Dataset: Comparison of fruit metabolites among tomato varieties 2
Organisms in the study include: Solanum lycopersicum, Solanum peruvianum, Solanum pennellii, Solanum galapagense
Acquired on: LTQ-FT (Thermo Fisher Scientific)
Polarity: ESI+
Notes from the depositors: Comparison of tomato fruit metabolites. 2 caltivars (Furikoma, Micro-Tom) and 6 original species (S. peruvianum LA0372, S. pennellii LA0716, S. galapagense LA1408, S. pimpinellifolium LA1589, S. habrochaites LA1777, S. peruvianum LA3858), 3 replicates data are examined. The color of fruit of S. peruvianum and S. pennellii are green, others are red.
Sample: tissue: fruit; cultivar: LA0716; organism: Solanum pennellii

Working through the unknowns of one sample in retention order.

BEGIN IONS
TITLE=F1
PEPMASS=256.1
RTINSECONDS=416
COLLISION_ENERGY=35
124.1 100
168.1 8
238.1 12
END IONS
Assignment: Tentative composition C11H14NO6+. A better scan would help confirm this.

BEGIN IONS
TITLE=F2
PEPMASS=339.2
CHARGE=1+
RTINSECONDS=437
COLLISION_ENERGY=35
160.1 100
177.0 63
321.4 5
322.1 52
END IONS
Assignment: Ion formula C16H23N2O6+; adduct and structure open. A better scan would help confirm this.

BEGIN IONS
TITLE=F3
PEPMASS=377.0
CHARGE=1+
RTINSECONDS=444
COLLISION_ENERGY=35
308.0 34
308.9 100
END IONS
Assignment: Likely inorganic or metal-containing ion. A better scan would help confirm this.

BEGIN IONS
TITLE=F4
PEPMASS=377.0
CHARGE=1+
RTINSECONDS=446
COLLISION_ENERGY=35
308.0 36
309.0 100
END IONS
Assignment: Likely inorganic or metal-containing ion. A better scan would help confirm this.

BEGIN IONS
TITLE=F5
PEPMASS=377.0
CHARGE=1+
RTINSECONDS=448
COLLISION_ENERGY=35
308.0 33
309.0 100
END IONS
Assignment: Likely inorganic or metal-containing ion. A better scan would help confirm this.

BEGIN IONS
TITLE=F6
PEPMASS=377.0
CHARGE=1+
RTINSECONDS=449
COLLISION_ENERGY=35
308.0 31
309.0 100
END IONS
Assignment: Likely inorganic or metal-containing ion. A better scan would help confirm this.

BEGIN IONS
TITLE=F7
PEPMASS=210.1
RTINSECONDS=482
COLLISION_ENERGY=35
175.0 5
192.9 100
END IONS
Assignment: Tentative composition C6H12NO7+. Another ion of the same compound would help confirm this.

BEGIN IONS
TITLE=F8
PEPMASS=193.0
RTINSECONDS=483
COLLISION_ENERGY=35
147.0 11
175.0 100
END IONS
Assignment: Tentative composition C6H9O7+. A better scan would help confirm this.

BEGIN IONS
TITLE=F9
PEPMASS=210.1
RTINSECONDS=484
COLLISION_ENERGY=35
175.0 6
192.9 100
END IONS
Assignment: Tentative composition C6H12NO7+. Another ion of the same compound would help confirm this.

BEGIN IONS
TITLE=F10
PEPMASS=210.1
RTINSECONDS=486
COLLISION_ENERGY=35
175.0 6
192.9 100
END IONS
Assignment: Tentative composition C6H12NO7+. Another ion of the same compound would help confirm this.

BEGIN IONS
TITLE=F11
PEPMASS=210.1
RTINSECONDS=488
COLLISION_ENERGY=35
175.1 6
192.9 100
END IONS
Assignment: Tentative composition C6H12NO7+. Another ion of the same compound would help confirm this.

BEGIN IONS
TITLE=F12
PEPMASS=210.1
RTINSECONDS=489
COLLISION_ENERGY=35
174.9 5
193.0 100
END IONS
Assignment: Tentative composition C6H12NO7+. Another ion of the same compound would help confirm this.

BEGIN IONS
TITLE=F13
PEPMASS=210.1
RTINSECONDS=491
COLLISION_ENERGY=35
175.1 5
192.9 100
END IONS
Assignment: Tentative composition C6H12NO7+. Another ion of the same compound would help confirm this.

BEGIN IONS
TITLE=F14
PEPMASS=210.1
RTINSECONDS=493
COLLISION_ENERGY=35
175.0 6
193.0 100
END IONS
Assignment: Tentative composition C6H12NO7+. Another ion of the same compound would help confirm this.

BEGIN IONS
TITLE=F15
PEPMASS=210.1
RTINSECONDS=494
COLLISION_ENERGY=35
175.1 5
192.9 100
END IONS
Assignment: Tentative composition C6H12NO7+. Another ion of the same compound would help confirm this.

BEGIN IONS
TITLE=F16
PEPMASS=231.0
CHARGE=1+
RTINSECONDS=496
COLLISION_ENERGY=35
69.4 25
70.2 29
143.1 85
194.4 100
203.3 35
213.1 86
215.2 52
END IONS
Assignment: Tentative composition C6H8KO7+. Another ion of the same compound would help confirm this.

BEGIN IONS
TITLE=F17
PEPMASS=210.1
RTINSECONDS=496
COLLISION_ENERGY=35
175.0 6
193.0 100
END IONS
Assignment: Tentative composition C6H12NO7+. Another ion of the same compound would help confirm this.

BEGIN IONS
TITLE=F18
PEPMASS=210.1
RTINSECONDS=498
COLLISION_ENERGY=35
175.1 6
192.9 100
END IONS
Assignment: Tentative composition C6H12NO7+. Another ion of the same compound would help confirm this.

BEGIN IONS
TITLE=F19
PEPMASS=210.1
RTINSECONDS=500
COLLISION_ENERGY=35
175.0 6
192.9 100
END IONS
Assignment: Tentative composition C6H12NO7+. Another ion of the same compound would help confirm this.

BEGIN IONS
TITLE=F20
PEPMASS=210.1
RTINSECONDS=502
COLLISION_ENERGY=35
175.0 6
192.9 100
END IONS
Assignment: Tentative composition C6H12NO7+. Another ion of the same compound would help confirm this.

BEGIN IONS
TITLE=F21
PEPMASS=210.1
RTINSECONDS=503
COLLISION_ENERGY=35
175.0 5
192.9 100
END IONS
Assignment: Tentative composition C6H12NO7+. Another ion of the same compound would help confirm this.

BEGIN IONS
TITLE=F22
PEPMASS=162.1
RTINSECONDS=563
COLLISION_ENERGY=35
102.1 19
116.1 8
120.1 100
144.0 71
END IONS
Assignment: Tentative composition C6H12NO4+. A better scan would help confirm this.

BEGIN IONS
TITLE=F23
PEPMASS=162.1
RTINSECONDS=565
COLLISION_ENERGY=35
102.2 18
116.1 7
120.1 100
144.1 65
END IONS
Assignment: Tentative composition C6H12NO4+. A better scan would help confirm this.

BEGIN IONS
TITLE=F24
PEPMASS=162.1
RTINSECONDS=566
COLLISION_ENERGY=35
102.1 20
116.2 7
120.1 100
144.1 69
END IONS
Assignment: Tentative composition C6H12NO4+. A better scan would help confirm this.

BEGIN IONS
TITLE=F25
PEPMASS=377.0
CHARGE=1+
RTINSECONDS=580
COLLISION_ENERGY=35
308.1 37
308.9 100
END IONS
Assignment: Likely inorganic or metal-containing ion. A better scan would help confirm this.
